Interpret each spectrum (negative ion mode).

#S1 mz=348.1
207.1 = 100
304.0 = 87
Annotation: Tentatively Ampicillin, CC1(C)SC2C(NC(=O)C(N)c3ccccc3)C(=O)N2C1C(=O)O or a related isomer (C16H19N3O4S, [M-H]-). A better scan would help confirm this. (p = 0.68). It comes off at 40.8 min. Collision energy 35.
Possible structures for C16H19N3O4S [M-H]- (probability): Ampicillin, CC1(C)SC2C(NC(=O)C(N)c3ccccc3)C(=O)N2C1C(=O)O (0.68); Penicillin T, CC1(C)SC2C(NC(=O)Cc3ccc(N)cc3)C(=O)N2C1C(=O)O (0.03); none of these (0.29)

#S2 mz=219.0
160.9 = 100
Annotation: Ion formula C8H5Cl2O3-; adduct and structure open. A better scan would help confirm this. It comes off at 40.8 min. Collision energy 35.

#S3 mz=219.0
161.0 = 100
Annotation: Ion formula probably C8H5Cl2O3-. A better scan would help confirm this. It comes off at 40.8 min. Collision energy 35.

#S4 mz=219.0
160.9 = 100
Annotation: Ion formula probably C8H5Cl2O3-. A better scan would help confirm this. It comes off at 40.8 min. Collision energy 35.

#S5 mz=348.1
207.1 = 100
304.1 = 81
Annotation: Tentatively Ampicillin, CC1(C)SC2C(NC(=O)C(N)c3ccccc3)C(=O)N2C1C(=O)O or a related isomer (C16H19N3O4S, [M-H]-). A better scan would help confirm this. (p = 0.68). It comes off at 40.9 min. Collision energy 35.
Possible structures for C16H19N3O4S [M-H]- (probability): Ampicillin, CC1(C)SC2C(NC(=O)C(N)c3ccccc3)C(=O)N2C1C(=O)O (0.68); Penicillin T, CC1(C)SC2C(NC(=O)Cc3ccc(N)cc3)C(=O)N2C1C(=O)O (0.03); none of these (0.29)

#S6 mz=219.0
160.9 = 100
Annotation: Ion formula C8H5Cl2O3-; adduct and structure open. A better scan would help confirm this. It comes off at 40.9 min. Collision energy 35.

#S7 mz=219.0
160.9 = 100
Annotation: Ion formula probably C8H5Cl2O3-. It comes off at 40.9 min. Collision energy 35.

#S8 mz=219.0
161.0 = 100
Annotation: Ion formula probably C8H5Cl2O3-. It comes off at 40.9 min. Collision energy 35.

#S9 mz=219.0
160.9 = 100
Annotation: Ion formula C8H5Cl2O3-; adduct and structure open. A better scan would help confirm this. It comes off at 41.0 min. Collision energy 35.

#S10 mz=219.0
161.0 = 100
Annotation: Ion formula probably C8H5Cl2O3-. It comes off at 41.0 min. Collision energy 35.

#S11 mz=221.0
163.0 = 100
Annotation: Ion formula C8H5Cl2O3-; adduct and structure open. What was isolated is the M+2 isotope of that ion. It comes off at 41.0 min. Collision energy 35.

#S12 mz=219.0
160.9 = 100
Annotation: Ion formula probably C8H5Cl2O3-. A better scan would help confirm this. It comes off at 41.0 min. Collision energy 35.

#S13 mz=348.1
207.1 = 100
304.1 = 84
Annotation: Tentatively Ampicillin, CC1(C)SC2C(NC(=O)C(N)c3ccccc3)C(=O)N2C1C(=O)O or a related isomer (C16H19N3O4S, [M-H]-). A better scan would help confirm this. (p = 0.68). It comes off at 41.0 min. Collision energy 35.
Possible structures for C16H19N3O4S [M-H]- (probability): Ampicillin, CC1(C)SC2C(NC(=O)C(N)c3ccccc3)C(=O)N2C1C(=O)O (0.68); Penicillin T, CC1(C)SC2C(NC(=O)Cc3ccc(N)cc3)C(=O)N2C1C(=O)O (0.03); none of these (0.29)

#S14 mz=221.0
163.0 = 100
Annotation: Ion formula C8H5Cl2O3-; adduct and structure open. What was isolated is the M+2 isotope of that ion. It comes off at 41.0 min. Collision energy 35.

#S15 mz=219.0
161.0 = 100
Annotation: [M-H]- of C8H6Cl2O3, probably 2,4-Dichlorophenoxyacetic acid, O=C(O)COc1ccc(Cl)cc1Cl. Class: Benzene and substituted derivatives. A better scan would help confirm this. (p = 0.73). It comes off at 41.0 min. Collision energy 35.
Possible structures for C8H6Cl2O3 [M-H]- (probability): 2,4-Dichlorophenoxyacetic acid, O=C(O)COc1ccc(Cl)cc1Cl (0.73); 3,4-dichlorophenoxyacetic acid, O=C(O)COc1ccc(Cl)c(Cl)c1 (0.03); none of these (0.24)

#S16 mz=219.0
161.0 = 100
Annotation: [M-H]- of C8H6Cl2O3, probably 2,4-Dichlorophenoxyacetic acid, O=C(O)COc1ccc(Cl)cc1Cl. It comes off at 41.1 min. Collision energy 35.

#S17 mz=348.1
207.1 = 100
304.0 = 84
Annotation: Tentatively Ampicillin, CC1(C)SC2C(NC(=O)C(N)c3ccccc3)C(=O)N2C1C(=O)O or a related isomer (C16H19N3O4S, [M-H]-). (p = 0.64). It comes off at 41.1 min. Collision energy 35.
Possible structures for C16H19N3O4S [M-H]- (probability): Ampicillin, CC1(C)SC2C(NC(=O)C(N)c3ccccc3)C(=O)N2C1C(=O)O (0.32); Penicillin T, CC1(C)SC2C(NC(=O)Cc3ccc(N)cc3)C(=O)N2C1C(=O)O (0.03); none of these (0.65)

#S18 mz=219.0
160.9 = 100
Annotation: Ion formula probably C8H5Cl2O3-. It comes off at 41.1 min. Collision energy 35.

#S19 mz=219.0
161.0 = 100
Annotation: Ion formula probably C8H5Cl2O3-. It comes off at 41.1 min. Collision energy 35.

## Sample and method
Listed for the study as a whole: Jatropha curcas, blank sample
Acquired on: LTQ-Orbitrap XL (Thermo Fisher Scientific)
This injection: dev stage: stage 1 (female flower-buds); isolate: KDRI2022_SE15_JC0001; tissue: fruit; organism: Jatropha curcas
Title: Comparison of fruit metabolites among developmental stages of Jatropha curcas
